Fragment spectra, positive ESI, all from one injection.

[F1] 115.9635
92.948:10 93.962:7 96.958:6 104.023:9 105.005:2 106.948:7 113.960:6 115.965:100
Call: Reads as inorganic or metal-containing ion. This scan alone may not settle the call. Elutes at 10.0 min.

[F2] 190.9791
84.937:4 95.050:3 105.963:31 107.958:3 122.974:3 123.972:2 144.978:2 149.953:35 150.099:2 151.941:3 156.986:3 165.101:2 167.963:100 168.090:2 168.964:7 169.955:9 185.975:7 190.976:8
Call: Reads as inorganic or metal-containing ion. Elutes at 10.0 min.

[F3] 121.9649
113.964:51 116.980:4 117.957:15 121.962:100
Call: Reads as inorganic or metal-containing ion. This scan alone may not settle the call. Elutes at 10.0 min.

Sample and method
Sample origin: Homo sapiens
Mass spectrometer: maXis
Preparation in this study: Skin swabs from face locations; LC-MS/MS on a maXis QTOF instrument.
Sample: time: day 14, 84 hours after use; treatment: Colgate facial cleanser; material: facial skin swab
Study: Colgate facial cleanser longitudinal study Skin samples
